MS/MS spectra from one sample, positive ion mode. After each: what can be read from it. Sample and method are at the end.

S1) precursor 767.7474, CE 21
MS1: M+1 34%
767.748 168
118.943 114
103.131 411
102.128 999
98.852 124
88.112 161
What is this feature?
Ion formula probably C52H96NO2+. The selected precursor is its M+1 isotope peak. Confidence 0.77. Eluted at 13.2 min.

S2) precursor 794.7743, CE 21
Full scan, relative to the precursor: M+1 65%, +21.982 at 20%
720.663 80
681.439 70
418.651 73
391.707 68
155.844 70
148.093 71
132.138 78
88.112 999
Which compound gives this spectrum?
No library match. No formula scored well. Eluted at 13.2 min.

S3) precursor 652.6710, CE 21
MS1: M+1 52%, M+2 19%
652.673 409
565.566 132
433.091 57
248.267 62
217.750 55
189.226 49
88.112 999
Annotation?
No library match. Formula candidates: C41H86N3O2+ 0.14. Eluted at 13.3 min.

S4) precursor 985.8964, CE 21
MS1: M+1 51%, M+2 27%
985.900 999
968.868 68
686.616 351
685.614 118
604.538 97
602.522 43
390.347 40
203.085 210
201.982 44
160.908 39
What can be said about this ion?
Ion formula C63H118NO6+; adduct and structure open. The selected precursor is its M+1 isotope peak. Eluted at 13.3 min.

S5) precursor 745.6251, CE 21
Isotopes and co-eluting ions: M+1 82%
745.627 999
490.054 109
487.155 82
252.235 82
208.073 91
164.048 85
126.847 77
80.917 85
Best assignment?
Ion formula C49H86KO2+; adduct and structure open. Another ion of the same compound would help confirm this. Eluted at 13.3 min.

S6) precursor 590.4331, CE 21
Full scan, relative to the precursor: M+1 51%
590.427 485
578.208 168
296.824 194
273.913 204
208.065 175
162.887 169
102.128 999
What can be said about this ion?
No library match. Formula candidates: C35H61NO4P+ 0.14. Eluted at 13.3 min.

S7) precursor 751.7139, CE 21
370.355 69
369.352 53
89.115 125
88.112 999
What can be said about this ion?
Ion formula probably C51H92NO2+. Likely class: Steroids and steroid derivatives. The selected precursor is its M+1 isotope peak. Confidence 0.86. The spectrum may be mixed. Eluted at 13.3 min.

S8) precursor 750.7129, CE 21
369.352 127 C27H45+
88.112 999
Identity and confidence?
Ion formula probably C51H92NO2+. Likely class: Steroids and steroid derivatives. Confidence 0.88. The spectrum may be mixed. Eluted at 13.3 min.

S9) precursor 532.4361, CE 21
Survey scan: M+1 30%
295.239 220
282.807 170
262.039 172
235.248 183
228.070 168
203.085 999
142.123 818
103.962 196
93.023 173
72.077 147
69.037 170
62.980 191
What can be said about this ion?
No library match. Formula candidates: C33H58NO4+ 0.59. Under C33H58NO4+: assigned ions: 203.085 C16H11+, 142.123 C8H16NO+. Eluted at 13.3 min.

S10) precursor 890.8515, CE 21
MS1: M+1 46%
803.550 238
617.587 519 C41H77O3+
599.789 200
591.570 999 C39H75O3+
563.539 366 C37H71O3+
483.716 215
310.920 203
299.838 197
262.072 238
202.089 385
96.046 192
What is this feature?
Ion formula probably C57H112NO5+. Eluted at 13.3 min.

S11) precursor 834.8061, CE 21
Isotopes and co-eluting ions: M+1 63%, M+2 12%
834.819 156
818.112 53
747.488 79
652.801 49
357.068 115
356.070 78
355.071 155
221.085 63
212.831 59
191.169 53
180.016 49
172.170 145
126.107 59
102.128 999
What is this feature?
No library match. No formula scored well. Eluted at 13.3 min.

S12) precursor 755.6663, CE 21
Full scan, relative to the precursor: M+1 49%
755.668 999 C51H88NaO2+ precursor
387.324 76 C24H44NaO2+
264.069 10
102.128 13
What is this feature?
Tentatively the lipid CE 24:2 (C51H88O2, [M+Na]+). Another ion of the same compound would help confirm this. Confidence 0.72. Eluted at 13.3 min.

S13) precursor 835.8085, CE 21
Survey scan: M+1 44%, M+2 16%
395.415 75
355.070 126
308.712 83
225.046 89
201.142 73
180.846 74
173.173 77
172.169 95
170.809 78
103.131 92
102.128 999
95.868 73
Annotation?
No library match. No formula scored well. Eluted at 13.3 min.

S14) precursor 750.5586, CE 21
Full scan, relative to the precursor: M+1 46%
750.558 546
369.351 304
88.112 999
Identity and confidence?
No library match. Formula candidates: C47H77NO4P+ 0.49. Eluted at 13.4 min.

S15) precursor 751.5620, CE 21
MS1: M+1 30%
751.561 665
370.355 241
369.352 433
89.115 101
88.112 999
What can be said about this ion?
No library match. Formula candidates: C46H75N2O6+ 0.21. Eluted at 13.4 min.

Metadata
Species: Homo sapiens; human cytomegalovirus
Instrument: Thermo Orbitrap Exploris 240
Treatment: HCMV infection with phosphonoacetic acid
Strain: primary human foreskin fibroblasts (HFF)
Material: cultured primary fibroblast cells
Method: positive mode, reversed phase C18
Dose: 100 ug/mL
Time: 72 hours post infection
Study: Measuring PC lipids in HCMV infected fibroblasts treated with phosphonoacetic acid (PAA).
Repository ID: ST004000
